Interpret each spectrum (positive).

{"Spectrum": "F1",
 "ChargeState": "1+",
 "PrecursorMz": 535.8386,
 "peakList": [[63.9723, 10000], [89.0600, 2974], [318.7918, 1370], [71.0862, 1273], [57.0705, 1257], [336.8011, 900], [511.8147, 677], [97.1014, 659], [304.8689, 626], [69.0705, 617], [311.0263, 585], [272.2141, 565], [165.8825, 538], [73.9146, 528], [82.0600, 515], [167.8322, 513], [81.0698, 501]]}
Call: Reads as inorganic or metal-containing ion. This scan alone may not settle the call. Elutes at 10.9 min.

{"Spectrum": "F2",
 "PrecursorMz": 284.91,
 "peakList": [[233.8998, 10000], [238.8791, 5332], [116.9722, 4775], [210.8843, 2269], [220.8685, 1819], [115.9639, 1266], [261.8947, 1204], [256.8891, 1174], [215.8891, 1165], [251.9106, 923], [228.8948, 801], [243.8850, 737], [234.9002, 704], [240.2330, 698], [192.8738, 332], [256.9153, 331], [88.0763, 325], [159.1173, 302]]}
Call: Reads as inorganic or metal-containing ion. Elutes at 11.0 min.

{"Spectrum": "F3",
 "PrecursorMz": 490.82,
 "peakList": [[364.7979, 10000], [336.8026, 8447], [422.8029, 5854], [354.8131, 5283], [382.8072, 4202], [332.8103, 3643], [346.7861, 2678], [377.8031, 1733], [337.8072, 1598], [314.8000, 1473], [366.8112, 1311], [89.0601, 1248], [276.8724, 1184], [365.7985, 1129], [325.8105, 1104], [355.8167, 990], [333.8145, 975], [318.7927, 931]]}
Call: Reads as inorganic or metal-containing ion. Elutes at 11.0 min.

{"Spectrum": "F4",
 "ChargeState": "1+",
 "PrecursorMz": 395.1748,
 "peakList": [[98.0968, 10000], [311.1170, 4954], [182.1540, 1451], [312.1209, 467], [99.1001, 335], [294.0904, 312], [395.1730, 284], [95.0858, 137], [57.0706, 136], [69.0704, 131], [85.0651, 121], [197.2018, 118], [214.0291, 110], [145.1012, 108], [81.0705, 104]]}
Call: By mass alone: 98.0968 C6H12N+. Elutes at 10.9 min.

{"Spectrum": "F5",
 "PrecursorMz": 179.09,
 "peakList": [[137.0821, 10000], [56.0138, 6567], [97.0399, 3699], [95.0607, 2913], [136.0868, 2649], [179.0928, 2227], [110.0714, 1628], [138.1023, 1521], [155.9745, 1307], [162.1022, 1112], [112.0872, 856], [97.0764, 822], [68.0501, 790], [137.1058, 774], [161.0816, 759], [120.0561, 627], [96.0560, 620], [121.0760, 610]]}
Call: By mass alone: 137.0821 C6H9N4+, 112.0872 C5H10N3+, 110.0714 C5H8N3+, 97.0764 C5H9N2+, 97.0399 C4H5N2O+, 96.0560 C4H6N3+, 95.0607 C5H7N2+, 68.0501 C4H6N+. Possible markers: 110.0714 (histidine immonium). Elutes at 10.9 min.

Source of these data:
Organism: Euphorbiaceae
Mass spectrometer: Q-Exactive Plus
Preparation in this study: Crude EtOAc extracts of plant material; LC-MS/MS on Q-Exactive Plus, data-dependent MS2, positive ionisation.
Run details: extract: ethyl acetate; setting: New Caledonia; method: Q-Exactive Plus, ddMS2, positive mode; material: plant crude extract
Title: New Caledonian Euphorbiaceae part2
MassIVE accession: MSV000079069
